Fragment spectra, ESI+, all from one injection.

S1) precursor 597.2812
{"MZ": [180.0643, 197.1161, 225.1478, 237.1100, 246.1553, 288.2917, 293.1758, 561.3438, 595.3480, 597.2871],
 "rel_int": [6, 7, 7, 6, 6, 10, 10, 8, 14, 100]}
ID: Composition C28H46NaO12+; not identified further. This ion alone may not settle the call. Estimated probability 0.92. tR 4.8 min.
Peak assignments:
  197.1161: C11H17O3+
  225.1478: C13H21O3+
  293.1758: C17H25O4+
  597.2871: C28H46NaO12+ precursor

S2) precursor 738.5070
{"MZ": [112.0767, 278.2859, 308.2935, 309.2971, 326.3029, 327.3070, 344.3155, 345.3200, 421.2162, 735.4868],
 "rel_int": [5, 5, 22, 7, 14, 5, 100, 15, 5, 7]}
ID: Best ion formula, uncertain: C41H73NO8P+. Estimated probability 0.58. tR 5.3 min.
Peak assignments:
  112.0767: C6H10NO+
  278.2859: C19H36N+
  308.2935: C20H38NO+
  326.3029: C20H40NO2+
  344.3155: C20H42NO3+
Ranked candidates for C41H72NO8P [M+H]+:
  CCC=CCC=CCC=CCC=CCCCCC(=O)OCC(O)COP(=O)(O)OCCNC(=O)CCCCCCCC=CCCCCCCCC 0.14
  CCC=CCC=CCC=CCC=CCCCCC(=O)OCC(O)COP(=O)(O)OCCNC(=O)CCCCCCCCCC=CCCCCCC 0.09
  other 0.77

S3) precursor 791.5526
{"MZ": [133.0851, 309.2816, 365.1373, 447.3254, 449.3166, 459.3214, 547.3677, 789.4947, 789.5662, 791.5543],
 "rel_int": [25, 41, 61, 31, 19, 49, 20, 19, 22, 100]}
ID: Best ion formula, uncertain: C40H80NaO13+. This ion alone may not settle the call. tR 8.1 min.

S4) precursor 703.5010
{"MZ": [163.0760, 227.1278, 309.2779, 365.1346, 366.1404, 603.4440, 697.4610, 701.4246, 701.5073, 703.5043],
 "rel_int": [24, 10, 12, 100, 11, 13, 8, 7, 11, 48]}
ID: Best ion formula, uncertain: C36H72NaO11+. This ion alone may not settle the call. tR 8.2 min.

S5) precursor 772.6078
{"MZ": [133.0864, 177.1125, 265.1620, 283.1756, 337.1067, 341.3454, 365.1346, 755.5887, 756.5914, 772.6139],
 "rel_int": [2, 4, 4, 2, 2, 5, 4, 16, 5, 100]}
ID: Best ion formula, uncertain: C40H86NO12+. This spectrum alone may not be enough to confirm it. Estimated probability 0.56. tR 8.5 min.
Peak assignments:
  133.0864: C6H13O3+
  177.1125: C8H17O4+
  265.1620: C12H25O6+
  283.1756: C12H27O7+
  755.5887: C40H83O12+ loss of NH3
  772.6139: C40H86NO12+ precursor
Ranked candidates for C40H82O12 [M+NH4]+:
  CCCCCCCCCCCCCCCCCCOCCOCCOCCOCCOCCOCCOCCOCCOCCOCCOCCO 0.24
  other 0.76

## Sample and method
Sample origin: Homo sapiens
Mass spectrometer: maXis
Sample: material: skin swab
Title: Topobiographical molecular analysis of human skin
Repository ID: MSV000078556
